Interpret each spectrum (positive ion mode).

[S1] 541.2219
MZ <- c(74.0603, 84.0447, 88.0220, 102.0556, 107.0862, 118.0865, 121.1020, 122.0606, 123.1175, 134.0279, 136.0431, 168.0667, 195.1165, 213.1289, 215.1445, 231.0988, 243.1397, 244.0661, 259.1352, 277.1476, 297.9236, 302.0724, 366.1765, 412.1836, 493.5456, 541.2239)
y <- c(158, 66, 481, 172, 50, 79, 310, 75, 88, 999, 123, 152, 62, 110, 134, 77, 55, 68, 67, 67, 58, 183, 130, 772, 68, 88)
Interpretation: Small ions: 118.0865 C5H12NO2+, 84.0447 C4H6NO+, 74.0603 C3H8NO+. Formula: undetermined. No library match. Eluted at 397 s.

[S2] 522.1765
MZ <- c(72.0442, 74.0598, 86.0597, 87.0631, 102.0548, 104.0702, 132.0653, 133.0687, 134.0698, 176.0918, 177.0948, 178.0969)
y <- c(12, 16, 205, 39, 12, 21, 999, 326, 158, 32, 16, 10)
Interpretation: Small ions: 132.0653 C5H10NO3+, 86.0597 C4H8NO+. Formula: undetermined. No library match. Eluted at 399 s.

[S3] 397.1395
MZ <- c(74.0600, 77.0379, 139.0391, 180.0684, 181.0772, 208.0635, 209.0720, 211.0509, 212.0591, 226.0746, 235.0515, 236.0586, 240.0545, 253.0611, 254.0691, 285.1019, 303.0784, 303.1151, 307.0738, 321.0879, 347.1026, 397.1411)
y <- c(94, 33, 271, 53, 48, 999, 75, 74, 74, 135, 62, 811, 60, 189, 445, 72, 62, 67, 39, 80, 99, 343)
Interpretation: Small ions: 139.0391 C7H7O3+, 74.0600 C3H8NO+. Formula: undetermined. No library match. Eluted at 391 s.

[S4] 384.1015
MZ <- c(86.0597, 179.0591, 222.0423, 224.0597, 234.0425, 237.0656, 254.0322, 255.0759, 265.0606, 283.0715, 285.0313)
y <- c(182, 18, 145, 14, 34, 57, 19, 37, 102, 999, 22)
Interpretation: Formula candidates: C19H18N3O4S+ (score 0.88, explains 88%). If right, neutral C19H17N3O4S, [M+H]+. Under C19H18N3O4S+: main product ions: 283.0715 C15H11N2O4+, 265.0606 C15H9N2O3+, 237.0656 C14H9N2O2+, 86.0597 C4H8NO+. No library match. Eluted at 393 s.

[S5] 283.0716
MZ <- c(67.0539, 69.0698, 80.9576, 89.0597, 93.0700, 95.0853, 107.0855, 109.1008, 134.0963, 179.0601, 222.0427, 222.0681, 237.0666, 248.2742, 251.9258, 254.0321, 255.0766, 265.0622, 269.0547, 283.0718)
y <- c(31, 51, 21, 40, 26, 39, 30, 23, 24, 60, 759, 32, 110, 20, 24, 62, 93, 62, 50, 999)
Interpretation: Tentatively phencomycin, COC(=O)c1cccc2nc3c(C(=O)O)cccc3nc12 or a related isomer (C15H10N2O4, [M+H]+). Class: Diazanaphthalenes. Eluted at 399 s.
Structure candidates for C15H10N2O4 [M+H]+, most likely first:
  phencomycin, COC(=O)c1cccc2nc3c(C(=O)O)cccc3nc12 23%
  6-formyl-9-methoxyphenazine-1-carboxylic acid, COc1ccc(C=O)c2nc3cccc(C(=O)O)c3nc12 7%
  other 70%
Peaks:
  179.0601 C12H7N2+
  237.0666 C14H9N2O2+ (CH2O2 lost)
  255.0766 C14H11N2O3+ (CO lost)
  269.0547 C14H9N2O4+ (CH2 lost)
  283.0718 precursor

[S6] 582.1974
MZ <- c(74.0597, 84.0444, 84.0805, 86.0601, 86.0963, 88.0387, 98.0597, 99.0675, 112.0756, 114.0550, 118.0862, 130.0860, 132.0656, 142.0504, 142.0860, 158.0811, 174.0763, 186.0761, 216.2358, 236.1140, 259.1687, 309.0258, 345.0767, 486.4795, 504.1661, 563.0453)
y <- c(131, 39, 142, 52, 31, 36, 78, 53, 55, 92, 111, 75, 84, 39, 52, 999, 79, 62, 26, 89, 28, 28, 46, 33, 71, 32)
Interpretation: Formula candidates: C30H32NO11+ (score 0.82, explains 92%). Under C30H32NO11+: fragments: 504.1661 C28H26NO8+, 345.0767 C21H13O5+, 186.0761 C8H12NO4+, 174.0763 C7H12NO4+, 158.0811 C7H12NO3+, 142.0860 C7H12NO2+, 132.0656 C5H10NO3+, 130.0860 C6H12NO2+, 118.0862 C5H12NO2+, 114.0550 C5H8NO2+, 112.0756 C6H10NO+, 98.0597 C5H8NO+, 86.0601 C4H8NO+, 84.0805 C5H10N+, 74.0597 C3H8NO+. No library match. Eluted at 389 s.

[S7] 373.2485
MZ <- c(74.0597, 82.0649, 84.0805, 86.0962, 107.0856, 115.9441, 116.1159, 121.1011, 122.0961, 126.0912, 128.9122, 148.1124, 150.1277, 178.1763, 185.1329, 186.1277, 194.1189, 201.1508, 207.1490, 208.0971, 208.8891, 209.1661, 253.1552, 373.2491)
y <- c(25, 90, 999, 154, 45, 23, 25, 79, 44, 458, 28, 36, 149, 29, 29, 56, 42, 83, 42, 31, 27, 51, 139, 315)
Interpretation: Likely formula C22H32N2O3 ([M+H]+, ion C22H33N2O3+). Eluted at 392 s.
Peaks:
  82.0649 C5H8N+
  84.0805 C5H10N+
  86.0962 C5H12N+
  107.0856 C8H11+
  121.1011 C9H13+
  122.0961 C8H12N+
  126.0912 C7H12NO+
  150.1277 C10H16N+
  186.1277 C13H16N+
  207.1490 C12H19N2O+
  253.1552 C13H21N2O3+
  373.2491 precursor

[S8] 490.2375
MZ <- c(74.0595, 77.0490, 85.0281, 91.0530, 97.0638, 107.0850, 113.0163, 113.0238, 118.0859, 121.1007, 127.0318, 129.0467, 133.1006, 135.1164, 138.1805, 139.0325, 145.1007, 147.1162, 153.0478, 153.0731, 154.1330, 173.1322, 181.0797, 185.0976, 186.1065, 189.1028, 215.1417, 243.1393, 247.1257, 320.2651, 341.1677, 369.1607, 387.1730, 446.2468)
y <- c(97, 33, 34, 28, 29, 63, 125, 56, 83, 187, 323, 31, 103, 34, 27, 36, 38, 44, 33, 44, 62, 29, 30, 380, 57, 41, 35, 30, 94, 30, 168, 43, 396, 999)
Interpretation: Mass differences fit CO2 to 446.2468. Small ions: 133.1006 C10H13+, 121.1007 C9H13+, 118.0859 C5H12NO2+, 113.0238 C5H5O3+, 107.0850 C8H11+, 74.0595 C3H8NO+. Formula candidates: C25H36N3O5S+ (score 0.21, explains 86%). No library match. Eluted at 397 s.

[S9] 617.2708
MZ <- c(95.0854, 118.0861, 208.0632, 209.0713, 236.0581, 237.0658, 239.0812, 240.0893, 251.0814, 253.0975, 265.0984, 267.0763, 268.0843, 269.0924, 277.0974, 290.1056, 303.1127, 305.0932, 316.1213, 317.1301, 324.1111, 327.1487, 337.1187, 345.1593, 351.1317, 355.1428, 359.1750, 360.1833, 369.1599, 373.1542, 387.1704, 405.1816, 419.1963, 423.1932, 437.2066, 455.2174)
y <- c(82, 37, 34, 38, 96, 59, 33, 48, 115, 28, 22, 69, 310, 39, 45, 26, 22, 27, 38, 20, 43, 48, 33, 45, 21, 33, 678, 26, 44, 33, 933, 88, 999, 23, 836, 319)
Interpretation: Likely formula C31H40N2O11 ([M+H]+, ion C31H41N2O11+). A better scan would help confirm this. Eluted at 390 s.
Peaks:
  95.0854 C7H11+
  237.0658 C14H9N2O2+
  251.0814 C15H11N2O2+
  267.0763 C15H11N2O3+
  268.0843 C15H12N2O3+•
  277.0974 C17H13N2O2+
  327.1487 C22H19N2O+
  345.1593 C22H21N2O2+
  359.1750 C23H23N2O2+
  405.1816 C24H25N2O4+
  419.1963 C25H27N2O4+
  437.2066 C25H29N2O5+
  455.2174 C25H31N2O6+

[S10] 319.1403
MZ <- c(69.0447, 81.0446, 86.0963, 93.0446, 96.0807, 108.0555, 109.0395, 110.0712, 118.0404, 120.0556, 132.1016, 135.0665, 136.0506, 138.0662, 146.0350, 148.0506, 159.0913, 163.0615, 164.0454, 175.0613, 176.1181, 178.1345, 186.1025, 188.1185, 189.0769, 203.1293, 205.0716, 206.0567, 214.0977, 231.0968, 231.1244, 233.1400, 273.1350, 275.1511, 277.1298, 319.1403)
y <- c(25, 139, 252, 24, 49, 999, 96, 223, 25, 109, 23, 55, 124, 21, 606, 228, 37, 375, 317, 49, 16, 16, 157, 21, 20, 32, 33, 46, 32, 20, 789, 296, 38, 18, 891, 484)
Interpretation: Likely formula C15H18N4O4 ([M+H]+, ion C15H19N4O4+). Eluted at 389 s.
Peaks:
  81.0446 C4H5N2+
  86.0963 C5H12N+
  96.0807 C6H10N+
  108.0555 C5H6N3+
  109.0395 C5H5N2O+
  110.0712 C5H8N3+
  120.0556 C6H6N3+
  135.0665 C6H7N4+
  136.0506 C6H6N3O+
  146.0350 C7H4N3O+
  148.0506 C7H6N3O+
  163.0615 C7H7N4O+
  164.0454 C7H6N3O2+
  175.0613 C8H7N4O+
  186.1025 C11H12N3+
  206.0567 C9H8N3O3+
  231.1244 C12H15N4O+ (C3H4O3 lost)
  233.1400 C12H17N4O+ (C3H2O3 lost)
  277.1298 C13H17N4O3+ (C2H2O lost)
  319.1403 precursor

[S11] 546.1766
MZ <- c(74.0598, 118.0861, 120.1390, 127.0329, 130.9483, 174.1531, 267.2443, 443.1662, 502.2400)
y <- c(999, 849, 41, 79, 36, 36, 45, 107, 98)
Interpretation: Small ions: 118.0861 C5H12NO2+, 74.0598 C3H8NO+. Formula: undetermined. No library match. Eluted at 397 s.

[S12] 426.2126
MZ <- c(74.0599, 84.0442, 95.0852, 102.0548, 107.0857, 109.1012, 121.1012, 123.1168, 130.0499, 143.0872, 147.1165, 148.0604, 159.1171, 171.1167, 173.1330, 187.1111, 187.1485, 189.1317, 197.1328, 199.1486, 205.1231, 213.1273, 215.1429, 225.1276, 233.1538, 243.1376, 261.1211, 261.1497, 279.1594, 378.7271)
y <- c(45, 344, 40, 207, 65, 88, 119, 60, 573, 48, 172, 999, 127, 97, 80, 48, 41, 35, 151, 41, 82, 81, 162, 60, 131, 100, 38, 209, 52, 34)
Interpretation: Likely formula C21H31NO8 ([M+H]+, ion C21H32NO8+). Eluted at 392 s.
Peaks:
  74.0599 C3H8NO+
  84.0442 C4H6NO+
  95.0852 C7H11+
  102.0548 C4H8NO2+
  107.0857 C8H11+
  109.1012 C8H13+
  121.1012 C9H13+
  123.1168 C9H15+
  130.0499 C5H8NO3+
  147.1165 C11H15+
  148.0604 C5H10NO4+
  159.1171 C12H15+
  171.1167 C13H15+
  173.1330 C13H17+
  187.1111 C13H15O+
  187.1485 C14H19+
  197.1328 C15H17+
  199.1486 C15H19+
  205.1231 C13H17O2+
  213.1273 C15H17O+
  215.1429 C15H19O+
  225.1276 C16H17O+
  233.1538 C15H21O2+
  243.1376 C16H19O2+
  279.1594 C16H23O4+

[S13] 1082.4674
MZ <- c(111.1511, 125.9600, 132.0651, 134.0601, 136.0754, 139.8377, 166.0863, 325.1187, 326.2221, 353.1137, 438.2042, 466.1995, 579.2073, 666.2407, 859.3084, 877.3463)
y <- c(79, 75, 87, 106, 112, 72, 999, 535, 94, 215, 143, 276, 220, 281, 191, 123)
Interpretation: Small ions: 166.0863 C9H12NO2+, 136.0754 C8H10NO+, 132.0651 C5H10NO3+. Formula: undetermined. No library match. Eluted at 390 s.

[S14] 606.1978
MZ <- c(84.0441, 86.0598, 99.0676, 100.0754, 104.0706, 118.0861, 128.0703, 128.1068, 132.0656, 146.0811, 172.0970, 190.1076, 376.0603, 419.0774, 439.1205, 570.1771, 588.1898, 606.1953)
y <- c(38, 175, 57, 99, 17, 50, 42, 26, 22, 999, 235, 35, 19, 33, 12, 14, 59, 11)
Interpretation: Formula candidates: C32H32NO11+ (score 0.88, explains 92%). If right, neutral C32H31NO11, [M+H]+. Under C32H32NO11+: peaks explained: 172.0970 C8H14NO3+, 146.0811 C6H12NO3+, 128.0703 C6H10NO2+, 118.0861 C5H12NO2+, 100.0754 C5H10NO+, 86.0598 C4H8NO+. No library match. Eluted at 398 s.

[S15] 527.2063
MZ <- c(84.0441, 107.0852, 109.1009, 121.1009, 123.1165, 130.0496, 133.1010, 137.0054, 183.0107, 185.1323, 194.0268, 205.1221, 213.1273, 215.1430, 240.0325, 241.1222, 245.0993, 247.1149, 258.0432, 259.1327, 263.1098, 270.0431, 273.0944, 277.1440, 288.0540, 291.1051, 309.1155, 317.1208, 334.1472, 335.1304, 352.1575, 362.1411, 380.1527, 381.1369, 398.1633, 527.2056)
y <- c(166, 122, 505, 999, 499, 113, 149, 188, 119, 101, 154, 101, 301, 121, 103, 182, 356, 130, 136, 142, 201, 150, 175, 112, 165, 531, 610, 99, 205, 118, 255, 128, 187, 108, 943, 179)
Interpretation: Mass differences fit C5H7NO3 to 398.1633. Small ions: 133.1010 C10H13+, 130.0496 C5H8NO3+, 123.1165 C9H15+, 121.1009 C9H13+, 109.1009 C8H13+, 107.0852 C8H11+, 84.0441 C4H6NO+. Formula candidates: C24H35N2O9S+ (score 0.43, explains 100%). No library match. Eluted at 389 s.

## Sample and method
Organism: Amycolatopsis japonicum
Mass spectrometer: Orbitrap ID-X
Preparation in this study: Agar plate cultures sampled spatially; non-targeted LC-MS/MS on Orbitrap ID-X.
Genotype: EDDS gene deletion mutant
Setting: agar plate
Data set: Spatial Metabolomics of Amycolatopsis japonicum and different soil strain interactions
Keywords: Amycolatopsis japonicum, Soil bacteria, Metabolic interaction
